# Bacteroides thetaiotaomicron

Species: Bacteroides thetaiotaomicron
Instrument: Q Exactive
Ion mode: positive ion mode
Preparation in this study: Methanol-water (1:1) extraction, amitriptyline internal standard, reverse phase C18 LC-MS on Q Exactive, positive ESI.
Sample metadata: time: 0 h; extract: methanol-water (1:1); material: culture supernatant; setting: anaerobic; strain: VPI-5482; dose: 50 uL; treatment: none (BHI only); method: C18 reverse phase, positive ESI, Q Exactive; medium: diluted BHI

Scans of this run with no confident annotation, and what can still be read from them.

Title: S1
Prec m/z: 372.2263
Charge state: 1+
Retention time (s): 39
70.0655   1000 "C4H8N+"
372.2253   515 "C16H30N5O5+ precursor"
129.1022   352 "C6H13N2O+"
244.1294   343 "C10H18N3O4+"
84.0809   331 "C5H10N+"
255.1647   243
244.1659   218 "C11H22N3O3+"
118.0863   206 "C5H12NO2+"
127.0867   184 "C6H11N2O+"
147.1129   152 "C6H15N2O2+"
164.9303   135
155.0814   127 "C7H11N2O2+"
355.1976   122 "C16H27N4O5+"
254.1614   114 "C11H20N5O2+"
187.1077   109 "C8H15N2O3+"
130.0863   105 "C6H12NO2+"
86.0965   104 "C5H12N+"
226.1548   96 "C11H20N3O2+"
147.0766   95 "C5H11N2O3+"
301.1858   86
110.0713   77 "C5H8N3+"
184.9798   77
354.2154   76
226.1195   75 "C10H16N3O3+"
208.1080   69 "C10H14N3O2+"
84.0446   62 "C4H6NO+"
101.0711   61 "C4H9N2O+"
181.0972   61 "C9H13N2O2+"
176.0661   61 "C5H10N3O4+"
119.0899   60
142.9482   49
72.0811   49 "C4H10N+"
156.0765   47 "C6H10N3O2+"
130.0498   45 "C5H8NO3+"
191.0767   42 "C5H11N4O4+"
115.0862   41 "C5H11N2O+"
//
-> Tentative composition C16H30N5O5+. Confidence 0.77.

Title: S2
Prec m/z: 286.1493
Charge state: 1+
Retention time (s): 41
116.0707   1000 "C5H10NO2+"
70.0655   867 "C4H8N+"
286.1509   688 "C11H20N5O4+ precursor"
127.0866   344 "C6H11N2O+"
72.0811   282 "C4H10N+"
143.1180   220 "C7H15N2O+"
155.0816   161 "C7H11N2O2+"
169.1336   132 "C9H17N2O+"
187.1078   126 "C8H15N2O3+"
227.1028   118 "C10H15N2O4+"
171.1129   100 "C8H15N2O2+"
154.0612   75 "C6H8N3O2+"
84.0445   74 "C4H6NO+"
209.0921   63 "C10H13N2O3+"
86.0965   61 "C5H12N+"
181.0971   59 "C9H13N2O2+"
197.1285   58 "C10H17N2O2+"
112.0870   57 "C5H10N3+"
269.1247   56 "C11H17N4O4+"
252.0980   49
115.0867   49 "C5H11N2O+"
175.1190   42 "C6H15N4O2+"
183.1492   42 "C10H19N2O+"
173.0922   41 "C7H13N2O3+"
84.0809   34
251.1141   30
158.0925   30
268.1404   30
110.0713   29
226.1188   29
141.1022   26
129.1024   25
189.1235   24
169.0972   23
//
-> Ion C11H20N5O4+, likely [M+H]+ of C11H19N5O4; structure open. Confidence 0.73.

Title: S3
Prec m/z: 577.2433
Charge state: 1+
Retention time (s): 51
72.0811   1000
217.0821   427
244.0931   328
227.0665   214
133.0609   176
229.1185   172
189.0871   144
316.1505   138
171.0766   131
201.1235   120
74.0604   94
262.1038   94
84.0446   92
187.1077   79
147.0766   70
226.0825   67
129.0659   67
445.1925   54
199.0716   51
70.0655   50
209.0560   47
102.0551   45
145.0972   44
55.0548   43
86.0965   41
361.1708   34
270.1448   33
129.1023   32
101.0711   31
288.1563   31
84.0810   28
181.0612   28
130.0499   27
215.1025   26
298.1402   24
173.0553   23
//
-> By mass alone: 171.0766 C7H11N2O3+, 147.0766 C5H11N2O3+, 129.0659 C5H9N2O2+, 84.0446 C4H6NO+, 74.0604 C3H8NO+, 72.0811 C4H10N+. No confident formula. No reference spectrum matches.

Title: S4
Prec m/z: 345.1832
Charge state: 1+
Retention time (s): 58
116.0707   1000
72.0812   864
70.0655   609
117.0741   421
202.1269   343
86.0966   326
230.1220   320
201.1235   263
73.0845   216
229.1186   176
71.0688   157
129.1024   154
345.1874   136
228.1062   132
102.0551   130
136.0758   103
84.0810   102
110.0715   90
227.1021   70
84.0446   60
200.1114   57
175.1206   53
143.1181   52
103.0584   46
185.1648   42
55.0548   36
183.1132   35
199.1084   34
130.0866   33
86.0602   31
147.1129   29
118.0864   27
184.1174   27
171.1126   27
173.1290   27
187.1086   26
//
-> By mass alone: 143.1181 C7H15N2O+, 136.0758 C8H10NO+, 129.1024 C6H13N2O+, 116.0707 C5H10NO2+, 110.0715 C5H8N3+, 102.0551 C4H8NO2+, 86.0966 C5H12N+, 84.0810 C5H10N+, 84.0446 C4H6NO+, 72.0812 C4H10N+, 70.0655 C4H8N+. Candidate ion formulas, none certain: C16H29N2O4S+ 0.08. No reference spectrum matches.

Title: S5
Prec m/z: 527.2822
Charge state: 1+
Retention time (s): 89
187.1079   1000 "C8H15N2O3+"
70.0655   797 "C4H8N+"
357.1772   631 "C15H25N4O6+"
127.0867   615 "C6H11N2O+"
155.0817   303 "C7H11N2O2+"
171.0764   206 "C7H11N2O3+"
86.0602   205 "C4H8NO+"
86.0967   162 "C5H12N+"
244.1294   135 "C10H18N3O4+"
143.0818   111 "C6H11N2O2+"
143.1178   108 "C7H15N2O+"
129.1022   101 "C6H13N2O+"
72.0811   57 "C4H10N+"
84.0810   53 "C5H10N+"
268.1305   50
527.2899   40
339.2036   40 "C16H27N4O4+"
240.1354   37
212.1036   35
438.2333   34
325.1504   29
84.0446   29
171.1130   27
110.0714   27
171.1490   26
226.1188   25
116.0710   25
228.0983   23
321.1926   23
222.1242   23
373.2097   20
//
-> Ion C23H39N6O8+, likely [M+H]+ of C23H38N6O8; structure open. Confidence 0.86.

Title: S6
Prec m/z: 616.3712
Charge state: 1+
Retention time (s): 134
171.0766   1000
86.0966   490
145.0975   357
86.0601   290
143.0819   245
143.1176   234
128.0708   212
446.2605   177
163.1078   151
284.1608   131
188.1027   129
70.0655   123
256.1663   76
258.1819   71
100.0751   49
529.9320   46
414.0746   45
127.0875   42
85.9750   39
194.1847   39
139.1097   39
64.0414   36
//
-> By mass alone: 171.0766 C7H11N2O3+, 163.1078 C6H15N2O3+, 145.0975 C6H13N2O2+, 143.0819 C6H11N2O2+, 128.0708 C6H10NO2+, 86.0966 C5H12N+, 86.0601 C4H8NO+, 70.0655 C4H8N+. Candidate ion formulas, none certain: C32H50N5O7+ 0.08. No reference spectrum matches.

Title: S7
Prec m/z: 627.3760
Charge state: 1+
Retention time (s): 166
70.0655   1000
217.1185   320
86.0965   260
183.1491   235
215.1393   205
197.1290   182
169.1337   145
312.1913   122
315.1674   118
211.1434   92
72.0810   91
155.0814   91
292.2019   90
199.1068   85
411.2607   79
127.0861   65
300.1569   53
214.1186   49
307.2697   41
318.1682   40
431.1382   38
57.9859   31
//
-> By mass alone: 169.1337 C9H17N2O+, 155.0814 C7H11N2O2+, 86.0965 C5H12N+, 72.0810 C4H10N+, 70.0655 C4H8N+. Candidate ion formulas, none certain: C34H51N4O7+ 0.11. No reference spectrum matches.

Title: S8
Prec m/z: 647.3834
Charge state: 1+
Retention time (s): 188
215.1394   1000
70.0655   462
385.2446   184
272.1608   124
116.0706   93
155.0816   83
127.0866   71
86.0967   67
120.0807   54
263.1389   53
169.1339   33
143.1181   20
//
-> By mass alone: 155.0816 C7H11N2O2+, 127.0866 C6H11N2O+, 120.0807 C8H10N+, 116.0706 C5H10NO2+, 86.0967 C5H12N+, 70.0655 C4H8N+. No confident formula. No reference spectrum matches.

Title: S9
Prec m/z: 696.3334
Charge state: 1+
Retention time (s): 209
70.0655   1000 "C4H8N+"
171.0767   211 "C7H11N2O3+"
425.2168   197
86.0604   144 "C4H8NO+"
155.0818   143 "C7H11N2O2+"
72.0812   112 "C4H10N+"
86.0966   111 "C5H12N+"
308.1576   109
244.1300   108
143.0817   106 "C6H11N2O2+"
229.1567   89 "C14H22NaO+"
129.1020   89 "C6H13N2O+"
110.0715   86 "C5H8N3+"
242.1095   81 "C5H16N5O6+"
405.6709   70
84.0811   67 "C5H10N+"
77.0040   64
78.9848   64
//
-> [M+Na]+ of C32H47N7O9; a weak lead is CC(N)C(=O)NC(C(=O)N1CCCC1C(=O)NC(Cc1ccc(O)cc1)C(=O)N1CCCC1C(=O)NC(CCC(N)=O)C(=O)O)C(C)C or something close to it. This ion alone may not settle the call. Confidence 0.51.

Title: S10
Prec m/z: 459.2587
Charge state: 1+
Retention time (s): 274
70.0655   1000 "C4H8N+"
431.2593   296
86.0966   284 "C5H12N+"
459.2538   261
169.1335   250 "C9H17N2O+"
263.1393   211 "C14H19N2O3+"
360.1921   169 "C19H26N3O4+"
197.1286   165 "C10H17N2O2+"
72.0811   140 "C4H10N+"
169.1093   135 "C7H13N4O+"
112.0871   98 "C5H10N3+"
98.0600   68 "C5H8NO+"
197.1034   65 "C8H13N4O2+"
157.1086   63 "C6H13N4O+"
126.0551   50 "C6H8NO2+"
71.0688   45
414.2318   44
170.1124   43
127.0867   43 "C6H11N2O+"
155.0816   40 "C7H11N2O2+"
201.1234   39
198.1073   39
116.0708   38
120.0808   37
104.0531   36
213.1235   35
217.1338   29
113.0904   26
140.0822   26
156.0849   25
218.1370   24
115.0867   23
229.1001   22
231.1704   22
//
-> Ion C24H35N4O5+, likely [M+H]+ of C24H34N4O5; structure open. This scan alone may not settle the call. Confidence 0.81.
Candidates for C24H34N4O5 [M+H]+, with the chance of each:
- CC(C)C(N)C(=O)N1CCCC1C(=O)N1CCCC1C(=O)NC(Cc1ccccc1)C(=O)O (in silico) 0.18
- other 0.82

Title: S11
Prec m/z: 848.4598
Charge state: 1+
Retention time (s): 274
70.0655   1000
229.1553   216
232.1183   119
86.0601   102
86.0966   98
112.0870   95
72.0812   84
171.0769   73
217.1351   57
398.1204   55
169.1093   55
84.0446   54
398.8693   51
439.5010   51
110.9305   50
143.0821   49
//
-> By mass alone: 171.0769 C7H11N2O3+, 112.0870 C5H10N3+, 86.0966 C5H12N+, 86.0601 C4H8NO+, 84.0446 C4H6NO+, 72.0812 C4H10N+, 70.0655 C4H8N+. No confident formula. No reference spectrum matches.

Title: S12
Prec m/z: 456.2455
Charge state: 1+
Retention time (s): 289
72.0811   1000 "C4H10N+"
297.1560   604 "C13H21N4O4+"
129.1023   596 "C6H13N2O+"
70.0655   403 "C4H8N+"
86.0966   264 "C5H12N+"
325.1508   145 "C14H21N4O5+"
132.1021   86 "C6H14NO2+"
169.0607   78 "C7H9N2O3+"
155.0819   59 "C7H11N2O2+"
167.0814   55 "C8H11N2O2+"
55.0548   51 "C4H7+"
127.0869   50 "C6H11N2O+"
84.0814   35
279.1458   35
185.0928   34
116.0709   30
217.1351   30
198.0878   29
110.0711   27
157.0979   25
231.1729   24
226.1548   22
120.0807   22
136.0763   22
229.1555   22
183.1501   21
//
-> Ion C20H34N5O7+, likely [M+H]+ of C20H33N5O7; structure open. Confidence 0.75.

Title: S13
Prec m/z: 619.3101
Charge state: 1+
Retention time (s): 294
171.0767   1000 "C7H11N2O3+"
70.0655   640 "C4H8N+"
86.0966   478 "C5H12N+"
284.1606   445 "C13H22N3O4+"
120.0810   314 "C8H10N+"
86.0603   270 "C4H8NO+"
143.0817   234 "C6H11N2O2+"
188.1032   198 "C7H14N3O3+"
177.1025   151 "C10H13N2O+"
132.0656   147 "C5H10NO3+"
415.2201   142 "C18H31N4O7+"
129.1024   109 "C6H13N2O+"
341.1833   99
256.1653   98 "C12H22N3O3+"
72.0813   68 "C4H10N+"
488.2526   64
215.1397   62 "C10H19N2O3+"
84.0809   56 "C5H10N+"
263.1391   55 "C14H19N2O3+"
243.1095   54 "C9H15N4O4+"
226.1184   51 "C10H16N3O3+"
244.1308   49
155.0820   46 "C7H11N2O2+"
116.0707   45 "C5H10NO2+"
143.1180   43 "C7H15N2O+"
460.2584   42
56.0501   41 "C3H6N+"
212.1043   41
245.1676   41
84.0447   41 "C4H6NO+"
132.0763   40
115.0867   40
205.0972   37
229.1555   35
375.1654   33
74.0604   32
//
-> Ion C29H43N6O9+, likely [M+H]+ of C29H42N6O9; structure open. This scan alone may not settle the call. Confidence 0.90.

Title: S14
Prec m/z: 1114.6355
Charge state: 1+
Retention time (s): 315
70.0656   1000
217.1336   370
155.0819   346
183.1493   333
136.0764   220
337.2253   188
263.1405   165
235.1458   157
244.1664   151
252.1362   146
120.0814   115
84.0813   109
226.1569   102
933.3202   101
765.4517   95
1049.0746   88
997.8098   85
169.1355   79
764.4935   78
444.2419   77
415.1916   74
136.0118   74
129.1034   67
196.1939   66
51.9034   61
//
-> By mass alone: 155.0819 C7H11N2O2+, 136.0764 C8H10NO+, 120.0814 C8H10N+, 84.0813 C5H10N+, 70.0656 C4H8N+. No confident formula. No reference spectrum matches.

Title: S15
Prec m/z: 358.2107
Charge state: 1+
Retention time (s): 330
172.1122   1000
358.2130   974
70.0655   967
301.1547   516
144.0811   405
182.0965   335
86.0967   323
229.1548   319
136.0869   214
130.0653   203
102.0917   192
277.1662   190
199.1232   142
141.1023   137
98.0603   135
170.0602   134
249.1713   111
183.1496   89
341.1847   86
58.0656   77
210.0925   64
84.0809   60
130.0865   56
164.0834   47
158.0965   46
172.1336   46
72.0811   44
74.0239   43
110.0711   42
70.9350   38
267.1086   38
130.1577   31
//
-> By mass alone: 172.1122 C12H14N+, 144.0811 C10H10N+, 141.1023 C7H13N2O+, 136.0869 C7H10N3+, 130.0865 C6H12NO2+, 130.0653 C9H8N+, 102.0917 C5H12NO+, 98.0603 C5H8NO+, 86.0967 C5H12N+, 84.0809 C5H10N+, 70.0655 C4H8N+, 58.0656 C3H8N+. Candidate ion formulas, none certain: C18H29N3NaO3+ 0.09. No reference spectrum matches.
